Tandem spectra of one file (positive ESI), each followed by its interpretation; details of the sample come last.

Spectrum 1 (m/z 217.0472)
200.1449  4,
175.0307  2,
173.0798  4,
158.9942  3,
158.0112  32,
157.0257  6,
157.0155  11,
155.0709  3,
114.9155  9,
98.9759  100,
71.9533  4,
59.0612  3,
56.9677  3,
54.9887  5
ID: Tentative formulas, best first: C7H10ClN4O2+ (score 0.11, explains 45%). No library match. RT 18.3 min.

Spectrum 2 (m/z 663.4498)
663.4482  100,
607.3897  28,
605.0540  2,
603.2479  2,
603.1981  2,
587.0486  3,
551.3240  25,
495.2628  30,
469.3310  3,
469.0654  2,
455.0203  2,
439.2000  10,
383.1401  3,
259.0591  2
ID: Best ion formula, uncertain: C42H64O4P+. Another ion of the same compound would help confirm this. RT 16.1 min.
Annotated peaks: 663.4482 C42H64O4P+ (precursor); 607.3897 C38H56O4P+ (loss of C4H8); 495.2628 C30H40O4P+ (loss of C12H24); 383.1401 C22H24O4P+

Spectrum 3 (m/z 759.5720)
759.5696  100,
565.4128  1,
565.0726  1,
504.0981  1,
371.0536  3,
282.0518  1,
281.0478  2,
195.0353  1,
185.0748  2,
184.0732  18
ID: Likely the lipid PC 34:2 (C42H80NO8P, [M+H]+). The selected precursor is its M+1 isotope peak. RT 17.0 min.

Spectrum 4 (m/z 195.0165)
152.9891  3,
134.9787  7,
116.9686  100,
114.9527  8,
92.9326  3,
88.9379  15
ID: Likely inorganic or metal-containing ion. RT 16.7 min.

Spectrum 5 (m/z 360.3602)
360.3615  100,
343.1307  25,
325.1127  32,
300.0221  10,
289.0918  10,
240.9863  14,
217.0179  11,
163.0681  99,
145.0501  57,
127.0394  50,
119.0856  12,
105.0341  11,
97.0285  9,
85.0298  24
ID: Fragments with one fitting formula: 119.0856 C9H11+, 85.0298 C4H5O2+. Formula: undetermined. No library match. RT 17.5 min.

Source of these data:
Organism: Homo sapiens
Clinical group: healthy control
Method: positive mode QTOF
Material: fasted plasma
Data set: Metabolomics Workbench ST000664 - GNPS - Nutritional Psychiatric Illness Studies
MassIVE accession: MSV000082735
